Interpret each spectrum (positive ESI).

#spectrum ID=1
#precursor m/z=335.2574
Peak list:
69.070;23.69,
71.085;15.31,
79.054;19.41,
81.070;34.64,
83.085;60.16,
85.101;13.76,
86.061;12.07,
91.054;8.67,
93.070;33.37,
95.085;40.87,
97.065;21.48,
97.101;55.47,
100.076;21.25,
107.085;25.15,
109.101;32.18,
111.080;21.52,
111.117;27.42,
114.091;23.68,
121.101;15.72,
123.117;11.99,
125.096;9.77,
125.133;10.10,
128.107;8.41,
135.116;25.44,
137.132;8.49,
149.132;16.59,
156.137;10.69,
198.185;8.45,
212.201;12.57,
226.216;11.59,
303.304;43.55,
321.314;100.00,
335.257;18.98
Fragments with one fitting formula: 149.132 C11H17+, 137.132 C10H17+, 135.116 C10H15+, 128.107 C7H14NO+, 123.117 C9H15+, 121.101 C9H13+, 111.117 C8H15+, 109.101 C8H13+, 107.085 C8H11+, 100.076 C5H10NO+, 97.101 C7H13+, 95.085 C7H11+, 93.070 C7H9+, 91.054 C7H7+, 86.061 C4H8NO+, 85.101 C6H13+, 83.085 C6H11+, 81.070 C6H9+, 79.054 C6H7+, 71.085 C5H11+, 69.070 C5H9+. Retention time: 19.0 min.

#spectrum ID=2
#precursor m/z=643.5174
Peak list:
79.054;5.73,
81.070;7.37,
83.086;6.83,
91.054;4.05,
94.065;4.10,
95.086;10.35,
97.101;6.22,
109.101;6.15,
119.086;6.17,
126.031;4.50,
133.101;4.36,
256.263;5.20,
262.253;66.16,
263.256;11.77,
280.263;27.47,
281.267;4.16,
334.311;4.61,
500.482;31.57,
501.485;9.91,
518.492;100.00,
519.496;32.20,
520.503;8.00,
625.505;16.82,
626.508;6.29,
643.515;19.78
Likely formula C36H71N2O5P ([M+H]+, ion C36H72N2O5P+). Retention time: 18.6 min.
Ranked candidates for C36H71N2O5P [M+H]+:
CCCCCCCCCC=CCCC=CC(O)C(COP(=O)(O)CCN)NC(=O)CCCCCCCCCCCCCCC: 0.56
something else: 0.44
Peak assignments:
79.054 = C6H7+
81.070 = C6H9+
83.086 = C6H11+
91.054 = C7H7+
94.065 = C6H8N+
95.086 = C7H11+
97.101 = C7H13+
109.101 = C8H13+
119.086 = C9H11+
126.031 = C2H9NO3P+
133.101 = C10H13+
256.263 = C16H34NO+
262.253 = C18H32N+
280.263 = C18H34NO+
334.311 = C22H40NO+
500.482 = C34H62NO+
518.492 = C34H64NO2+
625.505 = C36H70N2O4P+
643.515 = precursor

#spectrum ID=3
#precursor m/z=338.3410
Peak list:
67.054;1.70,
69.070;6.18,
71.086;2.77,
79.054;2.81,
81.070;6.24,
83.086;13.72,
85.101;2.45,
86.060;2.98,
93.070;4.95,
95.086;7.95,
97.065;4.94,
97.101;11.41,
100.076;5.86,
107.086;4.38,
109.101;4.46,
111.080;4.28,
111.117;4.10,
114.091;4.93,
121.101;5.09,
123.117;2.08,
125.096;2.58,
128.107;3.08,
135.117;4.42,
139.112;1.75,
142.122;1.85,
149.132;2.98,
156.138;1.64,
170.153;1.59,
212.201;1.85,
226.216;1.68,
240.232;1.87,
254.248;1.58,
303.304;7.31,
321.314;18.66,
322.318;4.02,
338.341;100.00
Likely formula C22H43NO ([M+H]+, ion C22H44NO+). Class: Fatty Acyls. Retention time: 18.9 min.
Peak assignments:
67.054 = C5H7+
69.070 = C5H9+
71.086 = C5H11+
79.054 = C6H7+
81.070 = C6H9+
83.086 = C6H11+
85.101 = C6H13+
86.060 = C4H8NO+
93.070 = C7H9+
95.086 = C7H11+
97.065 = C6H9O+
97.101 = C7H13+
100.076 = C5H10NO+
107.086 = C8H11+
109.101 = C8H13+
111.080 = C7H11O+
111.117 = C8H15+
114.091 = C6H12NO+
121.101 = C9H13+
123.117 = C9H15+
125.096 = C8H13O+
128.107 = C7H14NO+
135.117 = C10H15+
139.112 = C9H15O+
142.122 = C8H16NO+
149.132 = C11H17+
156.138 = C9H18NO+
170.153 = C10H20NO+
212.201 = C13H26NO+
226.216 = C14H28NO+
240.232 = C15H30NO+
254.248 = C16H32NO+
303.304 = C22H39+
321.314 = C22H41O+
338.341 = precursor

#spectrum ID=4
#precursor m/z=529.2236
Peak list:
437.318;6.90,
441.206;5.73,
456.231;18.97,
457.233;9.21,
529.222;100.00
Likely formula C33H28N4O3 ([M+H]+, ion C33H29N4O3+). A better scan would help confirm this. Retention time: 18.7 min.
Ranked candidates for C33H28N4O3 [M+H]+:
Cc1cc(C)c(-c2c3nc(cc4nc(cc5[nH]c(c6c7[nH]c2cc7C(=O)OC6=O)CC5(C)C)C=C4)C=C3)c(C)c1: 0.21
something else: 0.79
Peak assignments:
441.206 = C30H25N4+
456.231 = C31H28N4+•
529.222 = precursor

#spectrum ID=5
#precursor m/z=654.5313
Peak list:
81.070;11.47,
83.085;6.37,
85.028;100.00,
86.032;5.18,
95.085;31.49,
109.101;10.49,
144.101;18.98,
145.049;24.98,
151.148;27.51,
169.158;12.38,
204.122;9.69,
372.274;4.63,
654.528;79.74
Ranked ion formulas (unconfirmed): C38H72NO7+ (92% of fragment height). The first would be C38H71NO7 as [M+H]+. Assuming C38H72NO7+: assigned ions: 372.274 C20H38NO5+, 204.122 C9H18NO4+, 169.158 C11H21O+, 151.148 C11H19+, 145.049 C6H9O4+, 144.101 C7H14NO2+, 109.101 C8H13+, 95.085 C7H11+, 85.028 C4H5O2+, 83.085 C6H11+, 81.070 C6H9+. Retention time: 19.1 min.

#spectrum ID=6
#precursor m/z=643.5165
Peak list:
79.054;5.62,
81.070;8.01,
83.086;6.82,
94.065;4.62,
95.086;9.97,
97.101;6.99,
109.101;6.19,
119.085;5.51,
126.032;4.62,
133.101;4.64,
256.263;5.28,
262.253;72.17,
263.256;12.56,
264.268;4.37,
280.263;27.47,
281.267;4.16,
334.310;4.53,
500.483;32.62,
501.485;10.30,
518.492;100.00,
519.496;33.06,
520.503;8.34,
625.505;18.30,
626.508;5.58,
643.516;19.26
Likely formula C36H71N2O5P ([M+H]+, ion C36H72N2O5P+). Retention time: 18.6 min.
Ranked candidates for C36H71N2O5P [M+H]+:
CCCCCCCCCC=CCCC=CC(O)C(COP(=O)(O)CCN)NC(=O)CCCCCCCCCCCCCCC: 0.56
something else: 0.44
Peak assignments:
79.054 = C6H7+
81.070 = C6H9+
83.086 = C6H11+
94.065 = C6H8N+
95.086 = C7H11+
97.101 = C7H13+
109.101 = C8H13+
119.085 = C9H11+
126.032 = C2H9NO3P+
133.101 = C10H13+
256.263 = C16H34NO+
262.253 = C18H32N+
264.268 = C18H34N+
280.263 = C18H34NO+
334.310 = C22H40NO+
500.483 = C34H62NO+
518.492 = C34H64NO2+
625.505 = C36H70N2O4P+
643.516 = precursor

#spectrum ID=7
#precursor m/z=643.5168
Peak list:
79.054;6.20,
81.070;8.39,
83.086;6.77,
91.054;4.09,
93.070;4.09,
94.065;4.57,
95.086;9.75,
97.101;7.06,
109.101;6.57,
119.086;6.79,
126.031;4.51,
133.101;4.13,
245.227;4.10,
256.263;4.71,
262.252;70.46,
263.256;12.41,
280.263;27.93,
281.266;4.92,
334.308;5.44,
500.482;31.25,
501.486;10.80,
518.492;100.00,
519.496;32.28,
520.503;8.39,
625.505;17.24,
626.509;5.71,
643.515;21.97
Likely formula C36H71N2O5P ([M+H]+, ion C36H72N2O5P+). Retention time: 18.9 min.
Ranked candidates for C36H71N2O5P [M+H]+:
CCCCCCCCCC=CCCC=CC(O)C(COP(=O)(O)CCN)NC(=O)CCCCCCCCCCCCCCC: 0.56
something else: 0.44
Peak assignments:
79.054 = C6H7+
81.070 = C6H9+
83.086 = C6H11+
91.054 = C7H7+
93.070 = C7H9+
94.065 = C6H8N+
95.086 = C7H11+
97.101 = C7H13+
109.101 = C8H13+
119.086 = C9H11+
126.031 = C2H9NO3P+
133.101 = C10H13+
245.227 = C18H29+
256.263 = C16H34NO+
262.252 = C18H32N+
280.263 = C18H34NO+
334.308 = C22H40NO+
500.482 = C34H62NO+
518.492 = C34H64NO2+
625.505 = C36H70N2O4P+
643.515 = precursor

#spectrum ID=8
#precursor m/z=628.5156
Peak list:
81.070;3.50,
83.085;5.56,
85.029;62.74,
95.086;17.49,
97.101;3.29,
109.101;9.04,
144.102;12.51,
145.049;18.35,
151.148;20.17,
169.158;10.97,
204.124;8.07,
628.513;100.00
Ranked ion formulas (unconfirmed): C36H70NO7+ (100% of fragment height). Assuming C36H70NO7+: main product ions: 204.124 C9H18NO4+, 169.158 C11H21O+, 151.148 C11H19+, 145.049 C6H9O4+, 144.102 C7H14NO2+, 109.101 C8H13+, 97.101 C7H13+, 95.086 C7H11+, 85.029 C4H5O2+, 83.085 C6H11+, 81.070 C6H9+. Retention time: 18.9 min.

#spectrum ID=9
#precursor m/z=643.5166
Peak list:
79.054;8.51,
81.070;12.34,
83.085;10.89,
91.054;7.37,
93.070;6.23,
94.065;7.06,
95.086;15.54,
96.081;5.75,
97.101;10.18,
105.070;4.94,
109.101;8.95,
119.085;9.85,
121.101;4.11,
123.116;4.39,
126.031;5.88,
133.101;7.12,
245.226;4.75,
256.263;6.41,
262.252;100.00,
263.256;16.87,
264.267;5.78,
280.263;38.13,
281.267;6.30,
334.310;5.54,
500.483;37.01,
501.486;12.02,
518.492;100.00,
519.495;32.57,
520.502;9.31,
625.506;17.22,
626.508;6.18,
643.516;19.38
Likely formula C36H71N2O5P ([M+H]+, ion C36H72N2O5P+). Retention time: 18.8 min.
Ranked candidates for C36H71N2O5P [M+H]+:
CCCCCCCCCC=CCCC=CC(O)C(COP(=O)(O)CCN)NC(=O)CCCCCCCCCCCCCCC: 0.56
something else: 0.44
Peak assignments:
79.054 = C6H7+
81.070 = C6H9+
83.085 = C6H11+
91.054 = C7H7+
93.070 = C7H9+
94.065 = C6H8N+
95.086 = C7H11+
96.081 = C6H10N+
97.101 = C7H13+
105.070 = C8H9+
109.101 = C8H13+
119.085 = C9H11+
121.101 = C9H13+
123.116 = C9H15+
126.031 = C2H9NO3P+
133.101 = C10H13+
245.226 = C18H29+
256.263 = C16H34NO+
262.252 = C18H32N+
264.267 = C18H34N+
280.263 = C18H34NO+
334.310 = C22H40NO+
500.483 = C34H62NO+
518.492 = C34H64NO2+
625.506 = C36H70N2O4P+
643.516 = precursor

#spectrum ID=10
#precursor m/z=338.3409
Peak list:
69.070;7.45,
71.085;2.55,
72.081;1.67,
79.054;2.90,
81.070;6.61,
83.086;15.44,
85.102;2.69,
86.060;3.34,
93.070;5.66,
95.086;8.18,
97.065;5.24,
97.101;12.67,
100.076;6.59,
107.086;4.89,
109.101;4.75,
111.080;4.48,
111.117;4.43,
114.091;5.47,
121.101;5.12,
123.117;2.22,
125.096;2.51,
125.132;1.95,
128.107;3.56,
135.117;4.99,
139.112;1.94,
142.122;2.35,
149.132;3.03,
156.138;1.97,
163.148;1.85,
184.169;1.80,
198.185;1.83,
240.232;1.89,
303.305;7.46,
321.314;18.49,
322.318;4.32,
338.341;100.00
Likely formula C22H43NO ([M+H]+, ion C22H44NO+). Class: Fatty Acyls. Retention time: 19.0 min.
Peak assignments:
69.070 = C5H9+
71.085 = C5H11+
72.081 = C4H10N+
79.054 = C6H7+
81.070 = C6H9+
83.086 = C6H11+
85.102 = C6H13+
86.060 = C4H8NO+
93.070 = C7H9+
95.086 = C7H11+
97.065 = C6H9O+
97.101 = C7H13+
100.076 = C5H10NO+
107.086 = C8H11+
109.101 = C8H13+
111.080 = C7H11O+
111.117 = C8H15+
114.091 = C6H12NO+
121.101 = C9H13+
123.117 = C9H15+
125.096 = C8H13O+
125.132 = C9H17+
128.107 = C7H14NO+
135.117 = C10H15+
139.112 = C9H15O+
142.122 = C8H16NO+
149.132 = C11H17+
156.138 = C9H18NO+
163.148 = C12H19+
184.169 = C11H22NO+
198.185 = C12H24NO+
240.232 = C15H30NO+
303.305 = C22H39+
321.314 = C22H41O+
338.341 = precursor

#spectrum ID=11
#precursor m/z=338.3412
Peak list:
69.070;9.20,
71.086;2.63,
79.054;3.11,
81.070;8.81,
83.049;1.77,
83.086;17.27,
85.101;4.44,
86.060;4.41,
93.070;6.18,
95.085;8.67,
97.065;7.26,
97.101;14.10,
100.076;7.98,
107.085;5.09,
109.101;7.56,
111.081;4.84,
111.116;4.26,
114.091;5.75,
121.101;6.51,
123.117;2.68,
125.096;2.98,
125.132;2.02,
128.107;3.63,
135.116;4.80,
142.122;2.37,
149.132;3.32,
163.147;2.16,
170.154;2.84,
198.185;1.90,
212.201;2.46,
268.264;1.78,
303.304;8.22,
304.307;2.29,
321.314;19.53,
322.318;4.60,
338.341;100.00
Likely formula C22H43NO ([M+H]+, ion C22H44NO+). Class: Fatty Acyls. Retention time: 18.7 min.
Peak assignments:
69.070 = C5H9+
71.086 = C5H11+
79.054 = C6H7+
81.070 = C6H9+
83.049 = C5H7O+
83.086 = C6H11+
85.101 = C6H13+
86.060 = C4H8NO+
93.070 = C7H9+
95.085 = C7H11+
97.065 = C6H9O+
97.101 = C7H13+
100.076 = C5H10NO+
107.085 = C8H11+
109.101 = C8H13+
111.081 = C7H11O+
111.116 = C8H15+
114.091 = C6H12NO+
121.101 = C9H13+
123.117 = C9H15+
125.096 = C8H13O+
125.132 = C9H17+
128.107 = C7H14NO+
135.116 = C10H15+
142.122 = C8H16NO+
149.132 = C11H17+
163.147 = C12H19+
170.154 = C10H20NO+
198.185 = C12H24NO+
212.201 = C13H26NO+
268.264 = C17H34NO+
303.304 = C22H39+
321.314 = C22H41O+
338.341 = precursor

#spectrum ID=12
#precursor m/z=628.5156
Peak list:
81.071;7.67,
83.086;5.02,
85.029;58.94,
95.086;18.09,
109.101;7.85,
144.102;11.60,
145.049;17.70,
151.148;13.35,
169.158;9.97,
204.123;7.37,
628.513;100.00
Fragments with one fitting formula: 151.148 C11H19+, 144.102 C7H14NO2+, 109.101 C8H13+, 95.086 C7H11+, 85.029 C4H5O2+, 83.086 C6H11+. Retention time: 18.9 min.

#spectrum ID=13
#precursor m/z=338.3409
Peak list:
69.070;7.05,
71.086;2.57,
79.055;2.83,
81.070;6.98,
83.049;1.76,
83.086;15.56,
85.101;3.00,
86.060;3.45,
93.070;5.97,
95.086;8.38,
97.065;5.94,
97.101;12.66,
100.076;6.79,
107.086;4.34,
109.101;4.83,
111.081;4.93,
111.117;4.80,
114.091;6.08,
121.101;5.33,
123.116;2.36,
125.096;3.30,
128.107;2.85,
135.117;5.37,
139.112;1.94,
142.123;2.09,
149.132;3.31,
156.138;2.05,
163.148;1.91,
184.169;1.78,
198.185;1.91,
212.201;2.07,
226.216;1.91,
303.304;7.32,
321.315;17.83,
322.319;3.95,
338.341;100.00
Likely formula C22H43NO ([M+H]+, ion C22H44NO+). Class: Fatty Acyls. Retention time: 18.7 min.
Peak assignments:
69.070 = C5H9+
71.086 = C5H11+
79.055 = C6H7+
81.070 = C6H9+
83.049 = C5H7O+
83.086 = C6H11+
85.101 = C6H13+
86.060 = C4H8NO+
93.070 = C7H9+
95.086 = C7H11+
97.065 = C6H9O+
97.101 = C7H13+
100.076 = C5H10NO+
107.086 = C8H11+
109.101 = C8H13+
111.081 = C7H11O+
111.117 = C8H15+
114.091 = C6H12NO+
121.101 = C9H13+
123.116 = C9H15+
125.096 = C8H13O+
128.107 = C7H14NO+
135.117 = C10H15+
139.112 = C9H15O+
142.123 = C8H16NO+
149.132 = C11H17+
156.138 = C9H18NO+
163.148 = C12H19+
184.169 = C11H22NO+
198.185 = C12H24NO+
212.201 = C13H26NO+
226.216 = C14H28NO+
303.304 = C22H39+
321.315 = C22H41O+
338.341 = precursor

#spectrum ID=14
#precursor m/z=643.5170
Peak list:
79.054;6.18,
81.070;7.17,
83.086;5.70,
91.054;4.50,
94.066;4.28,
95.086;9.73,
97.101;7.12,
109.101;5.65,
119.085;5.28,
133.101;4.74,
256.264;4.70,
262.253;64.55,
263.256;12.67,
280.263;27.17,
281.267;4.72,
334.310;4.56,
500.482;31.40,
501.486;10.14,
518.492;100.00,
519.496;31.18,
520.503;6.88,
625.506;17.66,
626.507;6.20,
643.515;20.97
Likely formula C36H71N2O5P ([M+H]+, ion C36H72N2O5P+). Retention time: 18.8 min.
Ranked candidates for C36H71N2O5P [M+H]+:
CCCCCCCCCC=CCCC=CC(O)C(COP(=O)(O)CCN)NC(=O)CCCCCCCCCCCCCCC: 0.56
something else: 0.44
Peak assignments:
79.054 = C6H7+
81.070 = C6H9+
83.086 = C6H11+
91.054 = C7H7+
94.066 = C6H8N+
95.086 = C7H11+
97.101 = C7H13+
109.101 = C8H13+
119.085 = C9H11+
133.101 = C10H13+
256.264 = C16H34NO+
262.253 = C18H32N+
280.263 = C18H34NO+
334.310 = C22H40NO+
500.482 = C34H62NO+
518.492 = C34H64NO2+
625.506 = C36H70N2O4P+
643.515 = precursor

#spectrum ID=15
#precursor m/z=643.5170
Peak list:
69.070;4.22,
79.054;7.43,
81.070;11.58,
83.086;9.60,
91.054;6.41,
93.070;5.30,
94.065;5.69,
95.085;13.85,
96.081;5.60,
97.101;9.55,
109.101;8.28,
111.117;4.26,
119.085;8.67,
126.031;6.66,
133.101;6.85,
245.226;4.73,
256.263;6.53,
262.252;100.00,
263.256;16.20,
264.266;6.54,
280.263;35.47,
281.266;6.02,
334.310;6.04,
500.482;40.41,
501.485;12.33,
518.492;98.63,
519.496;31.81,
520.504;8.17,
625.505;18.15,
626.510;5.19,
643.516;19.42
Likely formula C36H71N2O5P ([M+H]+, ion C36H72N2O5P+). Retention time: 18.5 min.
Ranked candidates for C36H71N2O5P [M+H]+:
CCCCCCCCCC=CCCC=CC(O)C(COP(=O)(O)CCN)NC(=O)CCCCCCCCCCCCCCC: 0.56
something else: 0.44
Peak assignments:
69.070 = C5H9+
79.054 = C6H7+
81.070 = C6H9+
83.086 = C6H11+
91.054 = C7H7+
93.070 = C7H9+
94.065 = C6H8N+
95.085 = C7H11+
96.081 = C6H10N+
97.101 = C7H13+
109.101 = C8H13+
111.117 = C8H15+
119.085 = C9H11+
126.031 = C2H9NO3P+
133.101 = C10H13+
245.226 = C18H29+
256.263 = C16H34NO+
262.252 = C18H32N+
280.263 = C18H34NO+
334.310 = C22H40NO+
500.482 = C34H62NO+
518.492 = C34H64NO2+
625.505 = C36H70N2O4P+
643.516 = precursor

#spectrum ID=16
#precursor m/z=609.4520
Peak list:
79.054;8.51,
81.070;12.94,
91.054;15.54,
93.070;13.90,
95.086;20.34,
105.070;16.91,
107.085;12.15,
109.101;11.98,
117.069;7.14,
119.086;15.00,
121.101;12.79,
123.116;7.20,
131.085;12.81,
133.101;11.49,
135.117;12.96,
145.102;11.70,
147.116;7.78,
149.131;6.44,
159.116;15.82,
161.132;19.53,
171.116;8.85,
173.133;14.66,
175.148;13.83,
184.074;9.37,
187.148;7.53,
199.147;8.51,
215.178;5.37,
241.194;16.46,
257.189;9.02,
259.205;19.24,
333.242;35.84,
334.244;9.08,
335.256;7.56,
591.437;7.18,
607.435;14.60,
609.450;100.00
Ion formula probably C39H61O5+. Retention time: 18.6 min.
Peak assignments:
79.054 = C6H7+
81.070 = C6H9+
91.054 = C7H7+
93.070 = C7H9+
95.086 = C7H11+
105.070 = C8H9+
107.085 = C8H11+
109.101 = C8H13+
117.069 = C9H9+
119.086 = C9H11+
121.101 = C9H13+
123.116 = C9H15+
131.085 = C10H11+
133.101 = C10H13+
135.117 = C10H15+
147.116 = C11H15+
149.131 = C11H17+
159.116 = C12H15+
161.132 = C12H17+
171.116 = C13H15+
173.133 = C13H17+
175.148 = C13H19+
187.148 = C14H19+
199.147 = C15H19+
215.178 = C16H23+
241.194 = C18H25+
257.189 = C18H25O+
259.205 = C18H27O+
333.242 = C21H33O3+
591.437 = C39H59O4+
609.450 = precursor

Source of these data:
Source: Orbicella faveolata
Instrument: impact II
Study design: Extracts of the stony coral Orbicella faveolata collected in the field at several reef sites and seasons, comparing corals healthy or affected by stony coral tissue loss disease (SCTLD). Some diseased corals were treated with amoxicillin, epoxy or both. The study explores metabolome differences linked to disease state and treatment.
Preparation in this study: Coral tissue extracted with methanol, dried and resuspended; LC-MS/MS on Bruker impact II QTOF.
Time: Winter
Health: healthy (SCTLD absent)
Setting: ECA
Treatment: amoxicillin and epoxy
Material: coral tissue extract
Data set: Orbicella faveolata Coral Study (NSU Summer and Fall samples)
